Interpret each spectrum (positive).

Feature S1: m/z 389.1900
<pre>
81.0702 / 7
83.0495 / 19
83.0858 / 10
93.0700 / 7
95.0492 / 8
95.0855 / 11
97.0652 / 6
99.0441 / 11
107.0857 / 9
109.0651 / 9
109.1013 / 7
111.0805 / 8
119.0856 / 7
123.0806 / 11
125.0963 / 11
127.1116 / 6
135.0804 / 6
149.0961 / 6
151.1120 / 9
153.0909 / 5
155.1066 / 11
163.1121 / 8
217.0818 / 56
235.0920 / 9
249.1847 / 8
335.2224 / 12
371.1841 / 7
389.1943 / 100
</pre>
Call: By mass alone: 163.1121 C11H15O+, 151.1120 C10H15O+, 119.0856 C9H11+, 109.1013 C8H13+, 109.0651 C7H9O+, 107.0857 C8H11+, 97.0652 C6H9O+, 95.0855 C7H11+, 93.0700 C7H9+, 83.0858 C6H11+, 83.0495 C5H7O+, 81.0702 C6H9+. Retention time: 3.5 min.

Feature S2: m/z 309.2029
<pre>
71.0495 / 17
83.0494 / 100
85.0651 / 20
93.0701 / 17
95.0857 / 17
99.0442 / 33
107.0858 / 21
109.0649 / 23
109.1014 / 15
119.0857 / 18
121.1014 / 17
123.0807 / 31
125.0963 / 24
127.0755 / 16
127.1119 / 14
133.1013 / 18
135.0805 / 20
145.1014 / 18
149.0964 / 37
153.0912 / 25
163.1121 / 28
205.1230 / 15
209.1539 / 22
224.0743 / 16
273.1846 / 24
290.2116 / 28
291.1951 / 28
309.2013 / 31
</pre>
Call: By mass alone: 109.1014 C8H13+, 107.0858 C8H11+, 95.0857 C7H11+, 93.0701 C7H9+, 85.0651 C5H9O+, 83.0494 C5H7O+, 71.0495 C4H7O+. Retention time: 3.5 min.

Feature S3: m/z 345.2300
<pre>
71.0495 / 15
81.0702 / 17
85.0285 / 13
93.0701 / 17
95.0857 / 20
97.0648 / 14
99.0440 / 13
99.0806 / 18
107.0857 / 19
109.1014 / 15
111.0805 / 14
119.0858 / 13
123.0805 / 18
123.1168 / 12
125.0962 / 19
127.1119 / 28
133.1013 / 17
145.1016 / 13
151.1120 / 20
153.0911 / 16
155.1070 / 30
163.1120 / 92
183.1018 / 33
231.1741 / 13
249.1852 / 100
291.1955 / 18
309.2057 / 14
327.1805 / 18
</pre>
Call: Ranked ion formulas (unconfirmed): C17H34N2O3P+ (96% of fragment height). By mass alone: 155.1070 C9H15O2+, 145.1016 C11H13+, 123.1168 C9H15+, 119.0858 C9H11+, 109.1014 C8H13+, 107.0857 C8H11+, 95.0857 C7H11+, 93.0701 C7H9+, 85.0285 C4H5O2+, 81.0702 C6H9+, 71.0495 C4H7O+. Retention time: 3.5 min.

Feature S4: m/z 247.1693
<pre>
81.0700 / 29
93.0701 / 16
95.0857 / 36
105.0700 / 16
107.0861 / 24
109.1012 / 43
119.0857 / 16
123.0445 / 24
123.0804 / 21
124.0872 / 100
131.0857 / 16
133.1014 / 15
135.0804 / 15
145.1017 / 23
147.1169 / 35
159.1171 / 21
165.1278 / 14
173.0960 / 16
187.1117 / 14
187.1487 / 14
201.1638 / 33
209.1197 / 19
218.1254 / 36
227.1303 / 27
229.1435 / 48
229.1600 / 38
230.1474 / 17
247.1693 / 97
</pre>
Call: The ion is C16H23O2+. Estimated probability 0.99. Retention time: 3.5 min.
Peak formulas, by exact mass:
  247.1693 C16H23O2+ precursor
  229.1600 C16H21O+ (H2O lost)
  201.1638 C15H21+ (CH2O2 lost)
  187.1487 C14H19+ (C2H4O2 lost)
  187.1117 C13H15O+ (C3H8O lost)
  173.0960 C12H13O+ (C4H10O lost)
  165.1278 C11H17O+ (C5H6O lost)
  159.1171 C12H15+ (C4H8O2 lost)
  147.1169 C11H15+
  145.1017 C11H13+
  135.0804 C9H11O+
  131.0857 C10H11+
  123.0804 C8H11O+
  123.0445 C7H7O2+
  119.0857 C9H11+
  109.1012 C8H13+
  107.0861 C8H11+
  105.0700 C8H9+
  95.0857 C7H11+
  93.0701 C7H9+
  81.0700 C6H9+

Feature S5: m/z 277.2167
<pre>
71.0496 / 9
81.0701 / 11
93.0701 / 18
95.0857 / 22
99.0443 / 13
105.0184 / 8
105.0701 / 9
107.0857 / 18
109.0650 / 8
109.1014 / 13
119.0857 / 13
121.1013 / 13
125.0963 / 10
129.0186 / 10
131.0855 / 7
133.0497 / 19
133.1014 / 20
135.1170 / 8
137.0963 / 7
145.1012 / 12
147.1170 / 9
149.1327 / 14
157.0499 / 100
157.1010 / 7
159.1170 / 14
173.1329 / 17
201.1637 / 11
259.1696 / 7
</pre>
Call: C18H29O2+; most likely C18H28O2 as [M+H]+. No structure assigned. Estimated probability 0.78. Retention time: 3.5 min.
Peak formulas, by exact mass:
  201.1637 C15H21+ (C3H8O2 lost)
  173.1329 C13H17+
  159.1170 C12H15+
  149.1327 C11H17+
  147.1170 C11H15+
  145.1012 C11H13+
  137.0963 C9H13O+
  135.1170 C10H15+
  131.0855 C10H11+
  125.0963 C8H13O+
  119.0857 C9H11+
  109.1014 C8H13+
  109.0650 C7H9O+
  107.0857 C8H11+
  105.0701 C8H9+
  99.0443 C5H7O2+
  95.0857 C7H11+
  93.0701 C7H9+
  81.0701 C6H9+
  71.0496 C4H7O+
Ranked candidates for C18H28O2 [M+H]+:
  Bolandiol, CC12CCC3C4CCC(O)C=C4CCC3C1CCC2O, p=0.07
  CC(=O)CCC=C(C)C=CC1=C(C)C(O)CCC1(C)C, p=0.04
  none of these, p=0.89

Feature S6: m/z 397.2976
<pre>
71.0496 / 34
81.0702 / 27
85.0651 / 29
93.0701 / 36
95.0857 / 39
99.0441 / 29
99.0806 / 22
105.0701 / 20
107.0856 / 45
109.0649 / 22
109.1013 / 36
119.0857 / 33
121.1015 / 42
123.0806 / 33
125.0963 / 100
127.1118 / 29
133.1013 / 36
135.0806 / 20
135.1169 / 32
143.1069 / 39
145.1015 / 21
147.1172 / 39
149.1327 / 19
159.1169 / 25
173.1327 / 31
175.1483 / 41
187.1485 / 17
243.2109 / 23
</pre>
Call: By mass alone: 173.1327 C13H17+, 159.1169 C12H15+, 149.1327 C11H17+, 147.1172 C11H15+, 145.1015 C11H13+, 135.1169 C10H15+, 119.0857 C9H11+, 109.1013 C8H13+, 107.0856 C8H11+, 105.0701 C8H9+, 95.0857 C7H11+, 93.0701 C7H9+, 85.0651 C5H9O+, 81.0702 C6H9+, 71.0496 C4H7O+. Retention time: 3.5 min.

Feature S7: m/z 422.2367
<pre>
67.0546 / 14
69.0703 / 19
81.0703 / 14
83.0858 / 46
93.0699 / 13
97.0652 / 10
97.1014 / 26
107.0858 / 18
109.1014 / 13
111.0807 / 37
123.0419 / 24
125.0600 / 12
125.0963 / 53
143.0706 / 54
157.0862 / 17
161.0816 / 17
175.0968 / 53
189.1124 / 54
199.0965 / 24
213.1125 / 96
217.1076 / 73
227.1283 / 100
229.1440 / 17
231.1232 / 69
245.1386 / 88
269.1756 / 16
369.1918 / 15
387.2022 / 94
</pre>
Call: Tentative composition C19H36NO9+. Retention time: 3.5 min.
Peak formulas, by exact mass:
  387.2022 C19H31O8+ (H2O + NH3 lost)
  369.1918 C19H29O7+ (2 H2O + NH3 lost)
  269.1756 C15H25O4+
  245.1386 C12H21O5+
  231.1232 C11H19O5+
  229.1440 C12H21O4+
  227.1283 C12H19O4+
  217.1076 C10H17O5+
  213.1125 C11H17O4+
  199.0965 C10H15O4+
  189.1124 C9H17O4+
  175.0968 C8H15O4+
  161.0816 C7H13O4+
  157.0862 C8H13O3+
  143.0706 C7H11O3+
  125.0963 C8H13O+
  125.0600 C7H9O2+
  111.0807 C7H11O+
  109.1014 C8H13+
  107.0858 C8H11+
  97.1014 C7H13+
  97.0652 C6H9O+
  93.0699 C7H9+
  83.0858 C6H11+
  81.0703 C6H9+
  69.0703 C5H9+
  67.0546 C5H7+

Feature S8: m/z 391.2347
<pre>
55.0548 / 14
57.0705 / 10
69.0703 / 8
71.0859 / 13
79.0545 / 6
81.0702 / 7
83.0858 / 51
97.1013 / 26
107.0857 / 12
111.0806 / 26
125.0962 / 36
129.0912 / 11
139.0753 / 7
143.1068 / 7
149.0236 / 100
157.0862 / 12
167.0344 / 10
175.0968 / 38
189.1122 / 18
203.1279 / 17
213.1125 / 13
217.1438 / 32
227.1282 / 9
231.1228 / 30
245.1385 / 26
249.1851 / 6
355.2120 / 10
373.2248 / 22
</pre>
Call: Tentative composition C19H35O8+. Retention time: 3.5 min.
Peak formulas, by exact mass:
  355.2120 C19H31O6+ (2 H2O lost)
  249.1851 C16H25O2+
  245.1385 C12H21O5+
  231.1228 C11H19O5+
  227.1282 C12H19O4+
  217.1438 C11H21O4+
  213.1125 C11H17O4+
  203.1279 C10H19O4+
  189.1122 C9H17O4+
  175.0968 C8H15O4+
  167.0344 C8H7O4+
  157.0862 C8H13O3+
  149.0236 C8H5O3+
  143.1068 C8H15O2+
  139.0753 C8H11O2+
  129.0912 C7H13O2+
  125.0962 C8H13O+
  111.0806 C7H11O+
  107.0857 C8H11+
  97.1013 C7H13+
  83.0858 C6H11+
  81.0702 C6H9+
  79.0545 C6H7+
  71.0859 C5H11+
  69.0703 C5H9+
  57.0705 C4H9+
  55.0548 C4H7+

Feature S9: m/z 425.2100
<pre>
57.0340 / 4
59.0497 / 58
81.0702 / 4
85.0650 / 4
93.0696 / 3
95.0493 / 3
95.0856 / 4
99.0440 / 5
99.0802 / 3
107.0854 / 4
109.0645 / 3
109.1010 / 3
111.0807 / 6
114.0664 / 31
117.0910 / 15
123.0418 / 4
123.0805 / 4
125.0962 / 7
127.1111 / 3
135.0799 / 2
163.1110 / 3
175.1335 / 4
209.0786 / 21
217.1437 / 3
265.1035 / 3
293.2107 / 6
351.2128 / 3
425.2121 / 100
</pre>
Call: By mass alone: 111.0807 C7H11O+, 107.0854 C8H11+, 95.0856 C7H11+, 85.0650 C5H9O+, 81.0702 C6H9+, 59.0497 C3H7O+, 57.0340 C3H5O+. Retention time: 3.5 min.

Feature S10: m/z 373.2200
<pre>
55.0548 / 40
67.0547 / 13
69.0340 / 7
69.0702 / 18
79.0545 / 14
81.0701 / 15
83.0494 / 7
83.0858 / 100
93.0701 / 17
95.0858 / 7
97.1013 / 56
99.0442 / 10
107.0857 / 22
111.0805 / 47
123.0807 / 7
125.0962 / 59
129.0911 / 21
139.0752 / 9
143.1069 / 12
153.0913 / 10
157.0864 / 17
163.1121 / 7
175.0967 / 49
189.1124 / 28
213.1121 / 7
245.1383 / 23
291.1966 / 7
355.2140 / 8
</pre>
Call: Tentative composition C19H33O7+. Estimated probability 0.88. Retention time: 3.5 min.
Peak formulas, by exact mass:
  355.2140 C19H31O6+ (H2O lost)
  291.1966 C18H27O3+ (CH6O4 lost)
  245.1383 C12H21O5+
  213.1121 C11H17O4+
  189.1124 C9H17O4+
  175.0967 C8H15O4+
  163.1121 C11H15O+
  157.0864 C8H13O3+
  153.0913 C9H13O2+
  143.1069 C8H15O2+
  139.0752 C8H11O2+
  129.0911 C7H13O2+
  125.0962 C8H13O+
  123.0807 C8H11O+
  111.0805 C7H11O+
  107.0857 C8H11+
  99.0442 C5H7O2+
  97.1013 C7H13+
  95.0858 C7H11+
  93.0701 C7H9+
  83.0858 C6H11+
  83.0494 C5H7O+
  81.0701 C6H9+
  79.0545 C6H7+
  69.0702 C5H9+
  69.0340 C4H5O+
  67.0547 C5H7+
  55.0548 C4H7+

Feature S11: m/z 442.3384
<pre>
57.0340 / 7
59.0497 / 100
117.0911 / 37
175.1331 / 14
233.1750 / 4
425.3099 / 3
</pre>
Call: Likely PPG (7), CC(O)COC(C)COC(C)COC(C)COC(C)COC(C)COC(C)CO (C21H44O8, [M+NH4]+). Likely class: Organooxygen compounds. Estimated probability 0.86. Retention time: 3.5 min.
Peak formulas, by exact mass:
  233.1750 C12H25O4+
  175.1331 C9H19O3+
  117.0911 C6H13O2+
  59.0497 C3H7O+
  57.0340 C3H5O+
Ranked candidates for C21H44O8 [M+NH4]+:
  PPG (7), CC(O)COC(C)COC(C)COC(C)COC(C)COC(C)COC(C)CO, p=0.86
  CC(O)COCC(C)OCC(C)OCC(C)OCC(C)OCC(C)OCC(C)O, p=0.03
  none of these, p=0.11

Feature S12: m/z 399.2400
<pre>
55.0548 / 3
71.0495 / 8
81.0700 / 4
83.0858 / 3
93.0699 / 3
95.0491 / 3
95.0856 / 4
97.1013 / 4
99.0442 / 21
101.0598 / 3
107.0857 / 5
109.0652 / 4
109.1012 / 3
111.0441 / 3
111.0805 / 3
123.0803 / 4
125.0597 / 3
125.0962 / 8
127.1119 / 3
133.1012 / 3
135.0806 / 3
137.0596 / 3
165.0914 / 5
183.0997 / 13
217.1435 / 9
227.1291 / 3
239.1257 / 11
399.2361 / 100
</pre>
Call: Tentative composition C21H35O7+. Estimated probability 0.74. Retention time: 3.5 min.
Peak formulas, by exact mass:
  399.2361 C21H35O7+ precursor
  227.1291 C12H19O4+
  217.1435 C11H21O4+
  165.0914 C10H13O2+
  137.0596 C8H9O2+
  135.0806 C9H11O+
  127.1119 C8H15O+
  125.0962 C8H13O+
  125.0597 C7H9O2+
  123.0803 C8H11O+
  111.0805 C7H11O+
  111.0441 C6H7O2+
  109.1012 C8H13+
  109.0652 C7H9O+
  107.0857 C8H11+
  101.0598 C5H9O2+
  99.0442 C5H7O2+
  97.1013 C7H13+
  95.0856 C7H11+
  95.0491 C6H7O+
  93.0699 C7H9+
  83.0858 C6H11+
  81.0700 C6H9+
  71.0495 C4H7O+
  55.0548 C4H7+

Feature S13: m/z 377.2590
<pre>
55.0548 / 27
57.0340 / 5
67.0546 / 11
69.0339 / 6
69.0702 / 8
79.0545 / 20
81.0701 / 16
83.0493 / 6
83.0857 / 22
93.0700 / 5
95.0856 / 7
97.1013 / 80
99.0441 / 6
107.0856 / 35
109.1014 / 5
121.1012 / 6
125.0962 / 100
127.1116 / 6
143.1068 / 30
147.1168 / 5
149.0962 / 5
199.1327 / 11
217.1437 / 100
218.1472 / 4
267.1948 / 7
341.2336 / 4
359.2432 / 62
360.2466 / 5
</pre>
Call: By mass alone: 107.0856 C8H11+, 97.1013 C7H13+, 95.0856 C7H11+, 83.0857 C6H11+, 83.0493 C5H7O+, 81.0701 C6H9+, 79.0545 C6H7+, 69.0702 C5H9+, 69.0339 C4H5O+, 67.0546 C5H7+, 55.0548 C4H7+. Retention time: 3.6 min.

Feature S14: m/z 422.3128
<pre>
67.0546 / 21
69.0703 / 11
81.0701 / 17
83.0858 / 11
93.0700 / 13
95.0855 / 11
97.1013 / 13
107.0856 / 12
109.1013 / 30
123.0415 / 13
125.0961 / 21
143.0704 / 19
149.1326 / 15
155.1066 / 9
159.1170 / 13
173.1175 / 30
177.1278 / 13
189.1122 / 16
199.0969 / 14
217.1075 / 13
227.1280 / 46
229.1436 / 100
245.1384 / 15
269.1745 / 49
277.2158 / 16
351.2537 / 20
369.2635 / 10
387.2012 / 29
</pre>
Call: Tentatively the lipid MG 18:1;O3 (C21H40O7, [M+NH4]+). Estimated probability 0.52. Retention time: 3.6 min.
Peak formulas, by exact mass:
  369.2635 C21H37O5+ (2 H2O + NH3 lost)
  351.2537 C21H35O4+ (H9NO3 lost)
  277.2158 C18H29O2+
  229.1436 C12H21O4+
  227.1280 C12H19O4+
  217.1075 C10H17O5+
  199.0969 C10H15O4+
  189.1122 C9H17O4+
  177.1278 C12H17O+
  173.1175 C9H17O3+
  159.1170 C12H15+
  155.1066 C9H15O2+
  149.1326 C11H17+
  143.0704 C7H11O3+
  125.0961 C8H13O+
  109.1013 C8H13+
  107.0856 C8H11+
  97.1013 C7H13+
  95.0855 C7H11+
  93.0700 C7H9+
  83.0858 C6H11+
  81.0701 C6H9+
  69.0703 C5H9+
  67.0546 C5H7+

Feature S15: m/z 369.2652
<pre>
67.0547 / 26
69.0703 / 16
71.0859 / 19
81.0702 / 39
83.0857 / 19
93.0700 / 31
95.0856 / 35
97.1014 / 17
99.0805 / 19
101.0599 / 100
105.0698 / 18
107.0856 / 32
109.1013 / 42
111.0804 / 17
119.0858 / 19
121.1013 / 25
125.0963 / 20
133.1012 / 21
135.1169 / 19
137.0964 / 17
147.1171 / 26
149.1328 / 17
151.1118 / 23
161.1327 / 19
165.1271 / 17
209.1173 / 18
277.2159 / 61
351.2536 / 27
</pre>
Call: Tentative composition C21H37O5+. Estimated probability 0.80. Retention time: 3.6 min.
Peak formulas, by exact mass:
  351.2536 C21H35O4+ (H2O lost)
  277.2159 C18H29O2+ (C3H8O3 lost)
  209.1173 C12H17O3+
  165.1271 C11H17O+
  161.1327 C12H17+
  151.1118 C10H15O+
  149.1328 C11H17+
  147.1171 C11H15+
  137.0964 C9H13O+
  135.1169 C10H15+
  125.0963 C8H13O+
  119.0858 C9H11+
  111.0804 C7H11O+
  109.1013 C8H13+
  107.0856 C8H11+
  105.0698 C8H9+
  101.0599 C5H9O2+
  99.0805 C6H11O+
  97.1014 C7H13+
  95.0856 C7H11+
  93.0700 C7H9+
  83.0857 C6H11+
  81.0702 C6H9+
  71.0859 C5H11+
  69.0703 C5H9+
  67.0547 C5H7+

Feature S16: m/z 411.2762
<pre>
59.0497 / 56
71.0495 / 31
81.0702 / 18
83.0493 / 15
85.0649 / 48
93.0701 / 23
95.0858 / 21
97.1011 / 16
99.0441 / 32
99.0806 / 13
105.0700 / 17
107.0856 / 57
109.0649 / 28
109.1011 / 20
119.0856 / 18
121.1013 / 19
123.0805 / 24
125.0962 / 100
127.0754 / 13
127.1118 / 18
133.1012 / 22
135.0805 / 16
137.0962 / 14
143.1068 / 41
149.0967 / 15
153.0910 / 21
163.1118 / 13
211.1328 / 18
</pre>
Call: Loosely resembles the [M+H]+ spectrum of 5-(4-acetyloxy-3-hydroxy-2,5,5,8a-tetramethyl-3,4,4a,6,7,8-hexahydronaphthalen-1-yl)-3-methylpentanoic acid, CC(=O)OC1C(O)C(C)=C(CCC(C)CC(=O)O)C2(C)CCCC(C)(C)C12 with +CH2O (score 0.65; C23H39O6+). Ranked ion formulas (unconfirmed): C23H39O6+ (100% of fragment height). By mass alone: 149.0967 C10H13O+, 119.0856 C9H11+, 109.1011 C8H13+, 107.0856 C8H11+, 105.0700 C8H9+, 99.0806 C6H11O+, 97.1011 C7H13+, 95.0858 C7H11+, 93.0701 C7H9+, 83.0493 C5H7O+, 81.0702 C6H9+, 71.0495 C4H7O+, 59.0497 C3H7O+. Retention time: 3.6 min.

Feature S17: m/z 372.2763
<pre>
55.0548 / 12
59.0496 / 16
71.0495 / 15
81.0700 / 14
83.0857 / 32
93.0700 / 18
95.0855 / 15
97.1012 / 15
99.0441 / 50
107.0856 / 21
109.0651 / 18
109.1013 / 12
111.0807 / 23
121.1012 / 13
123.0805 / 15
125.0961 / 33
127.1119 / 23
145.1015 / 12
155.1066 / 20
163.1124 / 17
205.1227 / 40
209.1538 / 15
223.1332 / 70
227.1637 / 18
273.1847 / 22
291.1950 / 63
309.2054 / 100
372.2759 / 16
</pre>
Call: Tentative composition C20H38NO5+. This scan alone may not settle the call. Estimated probability 0.74. Retention time: 3.6 min.
Peak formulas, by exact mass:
  372.2759 C20H38NO5+ precursor
  309.2054 C18H29O4+ (C2H9NO lost)
  291.1950 C18H27O3+ (C2H11NO2 lost)
  273.1847 C18H25O2+ (C2H13NO3 lost)
  227.1637 C13H23O3+
  209.1538 C13H21O2+
  163.1124 C11H15O+
  155.1066 C9H15O2+
  145.1015 C11H13+
  127.1119 C8H15O+
  125.0961 C8H13O+
  123.0805 C8H11O+
  111.0807 C7H11O+
  109.1013 C8H13+
  109.0651 C7H9O+
  107.0856 C8H11+
  99.0441 C5H7O2+
  97.1012 C7H13+
  95.0855 C7H11+
  93.0700 C7H9+
  83.0857 C6H11+
  81.0700 C6H9+
  71.0495 C4H7O+
  59.0496 C3H7O+
  55.0548 C4H7+

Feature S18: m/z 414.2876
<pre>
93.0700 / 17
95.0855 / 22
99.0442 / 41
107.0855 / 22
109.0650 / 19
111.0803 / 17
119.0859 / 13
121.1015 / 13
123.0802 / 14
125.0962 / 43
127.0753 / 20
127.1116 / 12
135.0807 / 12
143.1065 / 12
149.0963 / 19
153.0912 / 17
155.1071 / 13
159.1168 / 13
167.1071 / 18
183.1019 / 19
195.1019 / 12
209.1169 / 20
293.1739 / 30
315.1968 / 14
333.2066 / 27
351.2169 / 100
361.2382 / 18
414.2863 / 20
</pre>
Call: Tentative composition C22H40NO6+. This scan alone may not settle the call. Estimated probability 0.64. Retention time: 3.6 min.
Peak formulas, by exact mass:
  414.2863 C22H40NO6+ precursor
  361.2382 C22H33O4+ (2 H2O + NH3 lost)
  351.2169 C20H31O5+ (C2H9NO lost)
  333.2066 C20H29O4+ (C2H11NO2 lost)
  315.1968 C20H27O3+ (C2H13NO3 lost)
  209.1169 C12H17O3+
  195.1019 C11H15O3+
  183.1019 C10H15O3+
  167.1071 C10H15O2+
  159.1168 C12H15+
  155.1071 C9H15O2+
  153.0912 C9H13O2+
  149.0963 C10H13O+
  143.1065 C8H15O2+
  135.0807 C9H11O+
  127.1116 C8H15O+
  127.0753 C7H11O2+
  125.0962 C8H13O+
  123.0802 C8H11O+
  119.0859 C9H11+
  111.0803 C7H11O+
  109.0650 C7H9O+
  107.0855 C8H11+
  99.0442 C5H7O2+
  95.0855 C7H11+
  93.0700 C7H9+

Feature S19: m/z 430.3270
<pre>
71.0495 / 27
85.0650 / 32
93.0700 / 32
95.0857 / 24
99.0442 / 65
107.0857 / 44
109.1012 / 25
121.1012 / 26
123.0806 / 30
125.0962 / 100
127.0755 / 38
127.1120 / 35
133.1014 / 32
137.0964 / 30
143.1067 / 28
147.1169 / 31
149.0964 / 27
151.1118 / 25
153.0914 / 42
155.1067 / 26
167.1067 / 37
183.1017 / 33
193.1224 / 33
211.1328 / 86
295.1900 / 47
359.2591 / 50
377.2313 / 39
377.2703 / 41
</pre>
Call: By mass alone: 149.0964 C10H13O+, 147.1169 C11H15+, 137.0964 C9H13O+, 127.1120 C8H15O+, 109.1012 C8H13+, 107.0857 C8H11+, 95.0857 C7H11+, 93.0700 C7H9+, 85.0650 C5H9O+, 71.0495 C4H7O+. Retention time: 3.6 min.

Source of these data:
Organism or sample type: Homo sapiens
Mass spectrometer: Q Exactive
Run details: extract: ethanol-water (9:1); material: vagina; method: C18 positive ESI, Q Exactive; clinical group: healthy
Data set: Amerindians UrbanizationGradient
Repository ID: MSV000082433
